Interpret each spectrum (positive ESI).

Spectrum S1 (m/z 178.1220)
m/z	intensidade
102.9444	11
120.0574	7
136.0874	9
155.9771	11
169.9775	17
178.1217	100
Tentative composition C11H16NO+. Elutes at 10.1 min.

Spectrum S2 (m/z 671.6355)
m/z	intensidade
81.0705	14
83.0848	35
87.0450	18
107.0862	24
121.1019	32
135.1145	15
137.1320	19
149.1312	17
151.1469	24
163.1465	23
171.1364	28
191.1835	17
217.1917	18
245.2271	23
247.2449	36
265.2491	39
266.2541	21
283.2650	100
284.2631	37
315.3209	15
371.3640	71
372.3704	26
No confident formula. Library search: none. Elutes at 9.3 min.

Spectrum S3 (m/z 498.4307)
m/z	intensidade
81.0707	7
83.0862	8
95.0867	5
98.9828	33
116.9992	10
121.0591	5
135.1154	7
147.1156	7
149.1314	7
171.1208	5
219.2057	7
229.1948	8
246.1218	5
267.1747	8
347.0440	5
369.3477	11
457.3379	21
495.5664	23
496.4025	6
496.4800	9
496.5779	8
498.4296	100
No confident formula. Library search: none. Elutes at 7.6 min.

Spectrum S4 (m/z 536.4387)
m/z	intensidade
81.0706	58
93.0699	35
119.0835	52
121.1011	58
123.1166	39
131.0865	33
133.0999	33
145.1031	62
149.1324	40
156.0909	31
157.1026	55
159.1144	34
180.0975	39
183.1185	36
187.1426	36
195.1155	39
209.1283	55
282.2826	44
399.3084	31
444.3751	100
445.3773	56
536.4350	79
Losses from the precursor: C3H9NO2 to 445.3773. No confident formula. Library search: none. Elutes at 7.5 min.

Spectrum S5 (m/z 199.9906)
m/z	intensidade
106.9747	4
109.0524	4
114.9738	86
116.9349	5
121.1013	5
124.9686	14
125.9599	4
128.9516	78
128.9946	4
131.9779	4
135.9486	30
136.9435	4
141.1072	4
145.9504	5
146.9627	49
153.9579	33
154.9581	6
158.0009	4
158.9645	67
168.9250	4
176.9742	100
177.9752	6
Likely inorganic or metal-containing ion. (p = 0.80). Elutes at 13.0 min.

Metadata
Instrument: maXis
Study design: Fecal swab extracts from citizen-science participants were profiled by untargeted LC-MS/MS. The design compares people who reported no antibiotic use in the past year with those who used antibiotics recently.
Method: RP C18 LC-MS/MS positive, maXis qTOF
Run type: blank
Data set: AMG 500 antibiotics 09222016
MassIVE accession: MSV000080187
